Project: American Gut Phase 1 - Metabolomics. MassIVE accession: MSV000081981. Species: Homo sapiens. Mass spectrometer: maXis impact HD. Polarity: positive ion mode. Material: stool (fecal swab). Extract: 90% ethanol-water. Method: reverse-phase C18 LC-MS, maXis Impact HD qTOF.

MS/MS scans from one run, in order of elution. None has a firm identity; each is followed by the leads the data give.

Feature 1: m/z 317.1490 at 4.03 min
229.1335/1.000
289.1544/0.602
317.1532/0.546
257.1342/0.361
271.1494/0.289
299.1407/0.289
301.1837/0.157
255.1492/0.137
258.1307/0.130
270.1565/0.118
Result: Precursor loses CO to 289.1544. No confident formula. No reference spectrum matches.

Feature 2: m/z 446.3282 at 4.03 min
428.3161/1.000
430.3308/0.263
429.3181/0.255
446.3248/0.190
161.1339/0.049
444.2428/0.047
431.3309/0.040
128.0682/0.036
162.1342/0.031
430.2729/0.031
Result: Ion formula C27H44NO4+; adduct and structure open. This scan alone may not settle the call. Confidence 0.92.
Peak assignments: 446.3248 = precursor; 428.3161 = C27H42NO3+ (H2O lost)

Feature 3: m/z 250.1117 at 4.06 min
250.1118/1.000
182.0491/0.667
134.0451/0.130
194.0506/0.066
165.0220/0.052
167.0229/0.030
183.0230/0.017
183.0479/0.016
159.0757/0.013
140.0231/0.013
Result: Precursor loses C5H8 to 182.0491. No confident formula. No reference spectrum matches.

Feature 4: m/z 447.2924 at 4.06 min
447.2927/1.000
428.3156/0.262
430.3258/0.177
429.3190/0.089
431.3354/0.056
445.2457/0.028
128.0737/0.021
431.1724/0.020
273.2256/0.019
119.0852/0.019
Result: Tentative composition C21H44NaO8+. Another ion of the same compound would help confirm this.

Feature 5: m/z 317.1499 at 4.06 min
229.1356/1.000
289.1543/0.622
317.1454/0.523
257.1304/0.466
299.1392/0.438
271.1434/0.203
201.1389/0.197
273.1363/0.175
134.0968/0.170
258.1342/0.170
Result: Precursor loses H2O to 299.1392, CO to 289.1543, CH2O2 to 271.1434. No confident formula. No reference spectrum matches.

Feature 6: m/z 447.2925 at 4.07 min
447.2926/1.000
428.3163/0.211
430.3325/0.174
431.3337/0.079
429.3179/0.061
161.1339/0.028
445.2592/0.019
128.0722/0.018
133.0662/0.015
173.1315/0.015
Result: Tentative composition C21H44NaO8+. Another ion of the same compound would help confirm this.

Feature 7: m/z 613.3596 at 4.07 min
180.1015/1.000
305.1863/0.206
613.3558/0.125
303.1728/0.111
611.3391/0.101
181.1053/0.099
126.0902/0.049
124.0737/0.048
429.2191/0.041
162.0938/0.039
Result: Tentative composition C33H49N4O7+. Confidence 0.70.
Peak assignments: 613.3558 = precursor; 305.1863 = C20H23N3+•; 303.1728 = C22H23O+; 180.1015 = C10H14NO2+; 126.0902 = C7H12NO+

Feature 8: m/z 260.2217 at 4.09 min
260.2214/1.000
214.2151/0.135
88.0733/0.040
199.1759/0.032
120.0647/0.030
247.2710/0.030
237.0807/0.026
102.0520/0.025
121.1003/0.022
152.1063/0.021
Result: Ion C14H30NO3+, likely [M+H]+ of C14H29NO3; structure open.

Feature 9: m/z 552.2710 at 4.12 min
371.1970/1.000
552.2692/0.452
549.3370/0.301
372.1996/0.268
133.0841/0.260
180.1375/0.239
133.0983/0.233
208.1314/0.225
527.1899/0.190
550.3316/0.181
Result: No confident formula. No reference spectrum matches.

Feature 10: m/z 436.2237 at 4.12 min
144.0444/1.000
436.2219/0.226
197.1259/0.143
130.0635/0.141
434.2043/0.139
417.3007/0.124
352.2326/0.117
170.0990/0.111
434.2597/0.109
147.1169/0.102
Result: Tentative composition C25H30N3O4+. Confidence 0.53.
Peak assignments: 436.2219 = precursor; 147.1169 = C11H15+; 144.0444 = C9H6NO+

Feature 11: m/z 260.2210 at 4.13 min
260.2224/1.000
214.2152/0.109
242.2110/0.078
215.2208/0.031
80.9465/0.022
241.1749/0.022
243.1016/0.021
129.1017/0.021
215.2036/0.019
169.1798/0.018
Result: Ion formula C14H30NO3+; adduct and structure open. This scan alone may not settle the call.

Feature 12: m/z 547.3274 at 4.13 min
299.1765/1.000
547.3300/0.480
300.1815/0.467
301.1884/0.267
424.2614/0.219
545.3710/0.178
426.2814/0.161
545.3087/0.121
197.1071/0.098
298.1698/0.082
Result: Tentative composition C32H43N4O4+. This scan alone may not settle the call.

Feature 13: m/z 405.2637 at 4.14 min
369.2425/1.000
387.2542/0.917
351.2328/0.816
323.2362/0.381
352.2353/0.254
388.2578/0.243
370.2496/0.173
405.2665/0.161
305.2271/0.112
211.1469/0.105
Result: Ion formula C24H37O5+; adduct and structure open. This scan alone may not settle the call.

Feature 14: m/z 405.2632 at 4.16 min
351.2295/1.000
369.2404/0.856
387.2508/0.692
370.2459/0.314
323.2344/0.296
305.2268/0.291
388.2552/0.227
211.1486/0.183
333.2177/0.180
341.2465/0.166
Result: Ion C24H37O5+, likely [M+H]+ of C24H36O5; structure open. This scan alone may not settle the call. Confidence 0.75.
Peak assignments: 387.2508 = C24H35O4+ (H2O lost); 369.2404 = C24H33O3+ (2 H2O lost); 351.2295 = C24H31O2+ (3 H2O lost); 341.2465 = C23H33O2+ (CH2O2 + H2O lost)
Possible structures for C24H36O5 [M+H]+ (probability): 2beta,3beta-Dihydroxy-6-oxo-5alpha-chol-7-en-24-oic acid, CC(CCC(=O)O)C1CCC2C3=CC(=O)C4CC(O)C(O)CC4(C)C3CCC21C: 13%; 3alpha,12alpha-Dihydroxy-6-oxo-5beta-chol-7-en-24-oic Acid, CC(CCC(=O)O)C1CCC2C3=CC(=O)C4CC(O)CCC4(C)C3CC(O)C21C: 8%; 3alpha-Hydroxy-1,7-dioxo-5beta-cholan-24-oic Acid, CC(CCC(=O)O)C1CCC2C3C(=O)CC4CC(O)CC(=O)C4(C)C3CCC12C: 5%; 7beta-hydroxy-3,12-dioxo-5beta-cholan-24-oate, CC(CCC(=O)O)C1CCC2C3C(O)CC4CC(=O)CCC4(C)C3CC(=O)C12C: 4%; other: 70%

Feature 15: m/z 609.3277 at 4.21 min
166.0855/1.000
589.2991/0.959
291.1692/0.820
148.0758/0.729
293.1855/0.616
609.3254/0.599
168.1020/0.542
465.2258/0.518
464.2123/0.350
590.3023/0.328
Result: Ion C33H45N4O7+, likely [M+H]+ of C33H44N4O7; structure open. Confidence 0.80.
Peak assignments: 609.3254 = precursor; 465.2258 = C28H33O6+; 293.1855 = C16H25N2O3+; 291.1692 = C16H23N2O3+; 168.1020 = C9H14NO2+; 166.0855 = C9H12NO2+; 148.0758 = C9H10NO+

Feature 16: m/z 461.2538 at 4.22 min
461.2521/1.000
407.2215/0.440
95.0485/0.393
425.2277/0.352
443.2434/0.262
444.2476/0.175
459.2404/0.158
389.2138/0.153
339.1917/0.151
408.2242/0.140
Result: Tentative composition C26H37O7+.

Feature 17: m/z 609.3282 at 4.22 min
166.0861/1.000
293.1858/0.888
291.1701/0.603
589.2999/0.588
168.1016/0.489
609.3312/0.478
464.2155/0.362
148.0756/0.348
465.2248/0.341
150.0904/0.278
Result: Ion C33H45N4O7+, likely [M+H]+ of C33H44N4O7; structure open. Confidence 0.82.
Peak assignments: 609.3312 = precursor; 465.2248 = C28H33O6+; 464.2155 = C26H30N3O5+; 293.1858 = C16H25N2O3+; 291.1701 = C16H23N2O3+; 168.1016 = C9H14NO2+; 166.0861 = C9H12NO2+; 150.0904 = C9H12NO+; 148.0756 = C9H10NO+

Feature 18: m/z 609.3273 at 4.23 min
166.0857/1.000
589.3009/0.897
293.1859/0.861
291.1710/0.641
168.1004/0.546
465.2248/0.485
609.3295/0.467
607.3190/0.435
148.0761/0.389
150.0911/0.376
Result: Ion C33H45N4O7+, likely [M+H]+ of C33H44N4O7; structure open. Confidence 0.82.
Peak assignments: 609.3295 = precursor; 465.2248 = C28H33O6+; 293.1859 = C16H25N2O3+; 291.1710 = C19H21N3+•; 166.0857 = C9H12NO2+; 150.0911 = C9H12NO+; 148.0761 = C9H10NO+

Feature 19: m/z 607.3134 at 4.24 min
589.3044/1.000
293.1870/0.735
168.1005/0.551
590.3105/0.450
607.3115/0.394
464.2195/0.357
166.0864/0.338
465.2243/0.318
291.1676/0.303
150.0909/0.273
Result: Tentative composition C33H43N4O7+. Confidence 0.63.
Peak assignments: 607.3115 = precursor; 464.2195 = C31H30NO3+; 293.1870 = C19H23N3+•; 168.1005 = C9H14NO2+; 166.0864 = C9H12NO2+; 150.0909 = C9H12NO+

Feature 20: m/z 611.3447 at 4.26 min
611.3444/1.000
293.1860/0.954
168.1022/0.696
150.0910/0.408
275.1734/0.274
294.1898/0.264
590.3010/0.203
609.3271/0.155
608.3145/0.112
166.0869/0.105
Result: Ion C33H47N4O7+, likely [M+H]+ of C33H46N4O7; structure open. Confidence 0.80.
Peak assignments: 611.3444 = precursor; 293.1860 = C16H25N2O3+; 275.1734 = C16H23N2O2+; 168.1022 = C9H14NO2+; 150.0910 = C9H12NO+

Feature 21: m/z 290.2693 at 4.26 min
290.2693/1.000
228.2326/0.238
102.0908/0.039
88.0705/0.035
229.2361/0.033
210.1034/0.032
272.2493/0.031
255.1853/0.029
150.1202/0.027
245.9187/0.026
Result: Tentative composition C16H36NO3+.

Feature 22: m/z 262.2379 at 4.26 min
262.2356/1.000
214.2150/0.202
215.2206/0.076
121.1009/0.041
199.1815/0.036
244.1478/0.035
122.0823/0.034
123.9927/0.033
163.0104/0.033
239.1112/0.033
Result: Tentative composition C14H32NO3+.

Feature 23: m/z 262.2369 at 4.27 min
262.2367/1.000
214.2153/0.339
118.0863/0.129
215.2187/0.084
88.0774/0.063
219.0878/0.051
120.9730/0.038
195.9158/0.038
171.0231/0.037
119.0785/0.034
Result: Tentative composition C14H32NO3+. Confidence 0.55.
Peak assignments: 262.2367 = precursor; 214.2153 = C13H28NO+ (CH4O2 lost); 118.0863 = C5H12NO2+

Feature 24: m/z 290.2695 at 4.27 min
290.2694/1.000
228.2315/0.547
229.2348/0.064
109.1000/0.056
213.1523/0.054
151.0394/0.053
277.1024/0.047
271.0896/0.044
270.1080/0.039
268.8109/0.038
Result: Tentative composition C16H36NO3+. This scan alone may not settle the call. Confidence 0.79.
Peak assignments: 290.2694 = precursor; 228.2315 = C14H30NO+ (C2H6O2 lost); 109.1000 = C8H13+

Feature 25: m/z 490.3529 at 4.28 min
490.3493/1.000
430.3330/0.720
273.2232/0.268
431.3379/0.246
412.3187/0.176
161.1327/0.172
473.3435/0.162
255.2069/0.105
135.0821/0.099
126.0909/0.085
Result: Tentative composition C29H48NO5+.

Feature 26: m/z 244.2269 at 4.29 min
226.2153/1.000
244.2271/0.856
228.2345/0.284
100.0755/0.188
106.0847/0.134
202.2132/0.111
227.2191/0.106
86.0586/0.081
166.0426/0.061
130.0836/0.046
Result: Ion C14H30NO2+, likely [M+H]+ of C14H29NO2; structure open. This scan alone may not settle the call. Confidence 0.90.
Peak assignments: 244.2271 = precursor; 226.2153 = C14H28NO+ (H2O lost); 100.0755 = C5H10NO+
Possible structures for C14H29NO2 [M+H]+ (probability): CCCCCCC(O)CCCN1CCOCC1 (in silico): 8%; other: 92%

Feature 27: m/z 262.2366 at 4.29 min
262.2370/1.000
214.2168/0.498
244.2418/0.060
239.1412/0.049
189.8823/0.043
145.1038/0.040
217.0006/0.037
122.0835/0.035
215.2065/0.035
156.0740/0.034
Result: Tentative composition C14H32NO3+. This scan alone may not settle the call. Confidence 0.75.
Peak assignments: 262.2370 = precursor; 214.2168 = C13H28NO+ (CH4O2 lost)

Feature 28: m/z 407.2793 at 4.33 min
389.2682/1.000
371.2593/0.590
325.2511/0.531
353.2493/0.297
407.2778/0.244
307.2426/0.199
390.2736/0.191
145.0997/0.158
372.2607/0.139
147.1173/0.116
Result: Ion formula C24H39O5+; adduct and structure open. This scan alone may not settle the call. Confidence 0.98.
Peak assignments: 407.2778 = precursor; 389.2682 = C24H37O4+ (H2O lost); 325.2511 = C23H33O+ (CH6O4 lost); 147.1173 = C11H15+; 145.0997 = C11H13+

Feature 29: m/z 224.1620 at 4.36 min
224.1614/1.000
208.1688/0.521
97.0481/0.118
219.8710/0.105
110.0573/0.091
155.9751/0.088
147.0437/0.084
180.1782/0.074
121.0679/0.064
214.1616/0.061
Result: Ion formula C11H23NNaO2+; adduct and structure open. Another ion of the same compound would help confirm this.

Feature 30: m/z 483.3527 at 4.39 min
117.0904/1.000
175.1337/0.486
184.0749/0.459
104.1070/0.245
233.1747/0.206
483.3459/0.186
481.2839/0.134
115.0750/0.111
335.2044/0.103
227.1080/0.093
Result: Fragments with one fitting formula: 117.0904 C6H13O2+, 115.0750 C6H11O2+, 104.1070 C5H14NO+. No confident formula. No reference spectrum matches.

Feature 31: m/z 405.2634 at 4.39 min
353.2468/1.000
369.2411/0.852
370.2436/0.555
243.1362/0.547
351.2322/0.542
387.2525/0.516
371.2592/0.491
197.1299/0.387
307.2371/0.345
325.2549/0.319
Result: Ion formula C24H37O5+; adduct and structure open. This scan alone may not settle the call.

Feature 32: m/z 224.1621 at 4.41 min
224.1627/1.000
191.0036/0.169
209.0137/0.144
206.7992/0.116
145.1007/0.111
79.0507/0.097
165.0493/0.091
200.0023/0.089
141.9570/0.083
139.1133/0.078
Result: Tentative composition C11H23NNaO2+. Another ion of the same compound would help confirm this.

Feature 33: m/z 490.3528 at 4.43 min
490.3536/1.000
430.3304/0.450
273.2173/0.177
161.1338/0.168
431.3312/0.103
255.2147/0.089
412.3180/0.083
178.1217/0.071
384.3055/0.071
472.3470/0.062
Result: Ion formula C29H48NO5+; adduct and structure open.

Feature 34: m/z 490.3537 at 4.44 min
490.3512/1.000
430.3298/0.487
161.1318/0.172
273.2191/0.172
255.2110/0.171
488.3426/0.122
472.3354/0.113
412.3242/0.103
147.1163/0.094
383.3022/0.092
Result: Ion formula C29H48NO5+; adduct and structure open. This scan alone may not settle the call. Confidence 0.93.
Peak assignments: 490.3512 = precursor; 430.3298 = C27H44NO3+ (C2H4O2 lost); 161.1318 = C12H17+; 147.1163 = C11H15+
